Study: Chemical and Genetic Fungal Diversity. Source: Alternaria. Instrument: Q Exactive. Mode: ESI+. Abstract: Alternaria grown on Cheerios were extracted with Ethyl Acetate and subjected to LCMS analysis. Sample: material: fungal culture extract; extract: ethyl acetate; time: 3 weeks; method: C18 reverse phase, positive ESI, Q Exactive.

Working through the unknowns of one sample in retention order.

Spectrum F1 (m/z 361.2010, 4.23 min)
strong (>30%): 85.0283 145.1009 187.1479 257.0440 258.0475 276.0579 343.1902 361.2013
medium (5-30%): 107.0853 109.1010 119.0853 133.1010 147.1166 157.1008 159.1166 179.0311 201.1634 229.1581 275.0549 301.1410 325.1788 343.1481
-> Losses from the precursor: H2O to 343.1902, C5H8O4 to 229.1581. By mass alone: 159.1166 C12H15+, 157.1008 C12H13+, 147.1166 C11H15+, 145.1009 C11H13+, 133.1010 C10H13+, 119.0853 C9H11+, 109.1010 C8H13+, 107.0853 C8H11+, 85.0283 C4H5O2+.

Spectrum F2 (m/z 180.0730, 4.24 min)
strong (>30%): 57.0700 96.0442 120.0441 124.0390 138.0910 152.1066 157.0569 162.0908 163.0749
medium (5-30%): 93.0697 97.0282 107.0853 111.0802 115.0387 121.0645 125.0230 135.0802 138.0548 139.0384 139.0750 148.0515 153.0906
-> By mass alone: 107.0853 C8H11+, 97.0282 C5H5O2+, 96.0442 C5H6NO+, 57.0700 C4H9+.

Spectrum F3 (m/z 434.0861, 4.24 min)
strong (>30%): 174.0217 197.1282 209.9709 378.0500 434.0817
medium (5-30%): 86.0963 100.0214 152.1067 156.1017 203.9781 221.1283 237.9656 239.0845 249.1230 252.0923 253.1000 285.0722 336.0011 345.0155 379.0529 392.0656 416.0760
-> By mass alone: 156.1017 C8H14NO2+, 152.1067 C9H14NO+, 86.0963 C5H12N+.

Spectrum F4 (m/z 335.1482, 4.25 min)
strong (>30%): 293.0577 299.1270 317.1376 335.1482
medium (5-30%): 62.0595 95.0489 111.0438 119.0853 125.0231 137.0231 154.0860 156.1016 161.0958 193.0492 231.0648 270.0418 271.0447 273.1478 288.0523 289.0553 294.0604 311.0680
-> Ion C18H23O6+, likely [M+H]+ of C18H22O6; structure open. (p = 0.85).
Annotated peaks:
  m/z 335.1482 C18H23O6+ precursor
  m/z 317.1376 C18H21O5+ (H2O lost)
  m/z 299.1270 C18H19O4+ (2 H2O lost)
  m/z 273.1478 C17H21O3+ (CH2O3 lost)
  m/z 231.0648 C13H11O4+
  m/z 193.0492 C10H9O4+
  m/z 161.0958 C11H13O+
  m/z 137.0231 C7H5O3+
  m/z 125.0231 C6H5O3+
  m/z 119.0853 C9H11+
  m/z 111.0438 C6H7O2+
  m/z 95.0489 C6H7O+

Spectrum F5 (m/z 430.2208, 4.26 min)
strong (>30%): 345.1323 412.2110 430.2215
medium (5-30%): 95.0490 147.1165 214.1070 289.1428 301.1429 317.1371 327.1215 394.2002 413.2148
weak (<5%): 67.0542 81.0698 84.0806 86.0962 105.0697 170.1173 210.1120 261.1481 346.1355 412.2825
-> Best ion formula, uncertain: C24H32NO6+. This scan alone may not settle the call. (p = 0.79).
Annotated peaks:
  m/z 430.2215 C24H32NO6+ precursor
  m/z 412.2110 C24H30NO5+ (H2O lost)
  m/z 394.2002 C24H28NO4+ (2 H2O lost)
  m/z 345.1323 C19H21O6+ (C5H11N lost)
  m/z 327.1215 C19H19O5+
  m/z 317.1371 C18H21O5+
  m/z 301.1429 C18H21O4+
  m/z 289.1428 C17H21O4+
  m/z 261.1481 C16H21O3+
  m/z 214.1070 C10H16NO4+
  m/z 210.1120 C11H16NO3+
  m/z 170.1173 C9H16NO2+
  m/z 147.1165 C11H15+
  m/z 105.0697 C8H9+
  m/z 95.0490 C6H7O+
  m/z 86.0962 C5H12N+
  m/z 84.0806 C5H10N+
  m/z 81.0698 C6H9+
  m/z 67.0542 C5H7+

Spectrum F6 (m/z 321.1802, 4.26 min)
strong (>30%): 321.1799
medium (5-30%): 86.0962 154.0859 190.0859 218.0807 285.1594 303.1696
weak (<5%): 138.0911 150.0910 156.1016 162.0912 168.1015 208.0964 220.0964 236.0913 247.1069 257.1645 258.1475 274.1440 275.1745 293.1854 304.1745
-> Reads as metal adduct ion. (p = 0.55)

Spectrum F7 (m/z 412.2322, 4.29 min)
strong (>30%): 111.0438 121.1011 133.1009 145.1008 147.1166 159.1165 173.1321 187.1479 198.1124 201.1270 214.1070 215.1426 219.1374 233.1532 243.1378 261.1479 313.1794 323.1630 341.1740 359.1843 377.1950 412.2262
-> Candidate ion formulas, none certain: C21H34NO7+ 0.87. If C21H34NO7+: assigned ions: 377.1950 C21H29O6+, 359.1843 C21H27O5+, 341.1740 C21H25O4+, 323.1630 C21H23O3+, 313.1794 C20H25O3+, 261.1479 C16H21O3+, 233.1532 C15H21O2+, 219.1374 C14H19O2+, 215.1426 C15H19O+, 214.1070 C10H16NO4+, 201.1270 C14H17O+, 198.1124 C10H16NO3+, 187.1479 C14H19+, 173.1321 C13H17+, 159.1165 C12H15+, 147.1166 C11H15+, 145.1008 C11H13+, 133.1009 C10H13+, 121.1011 C9H13+, 111.0438 C6H7O2+. Losses from the precursor: H2O + NH3 to 377.1950.

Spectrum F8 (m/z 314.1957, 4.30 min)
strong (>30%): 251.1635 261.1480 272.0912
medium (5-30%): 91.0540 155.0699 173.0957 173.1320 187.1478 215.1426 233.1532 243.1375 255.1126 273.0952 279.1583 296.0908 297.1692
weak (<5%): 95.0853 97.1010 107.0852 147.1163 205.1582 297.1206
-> Ion C16H28NO5+, likely [M+NH4]+ of C16H24O5; structure open. (p = 0.97).
Annotated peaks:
  m/z 297.1692 C16H25O5+ (NH3 lost)
  m/z 279.1583 C16H23O4+ (H2O + NH3 lost)
  m/z 261.1480 C16H21O3+ (2 H2O + NH3 lost)
  m/z 251.1635 C15H23O3+ (CH5NO2 lost)
  m/z 243.1375 C16H19O2+ (H9NO3 lost)
  m/z 233.1532 C15H21O2+ (CH7NO3 lost)
  m/z 215.1426 C15H19O+ (CH9NO4 lost)
  m/z 187.1478 C14H19+
  m/z 173.1320 C13H17+
  m/z 155.0699 C8H11O3+
  m/z 97.1010 C7H13+
  m/z 95.0853 C7H11+
  m/z 91.0540 C7H7+
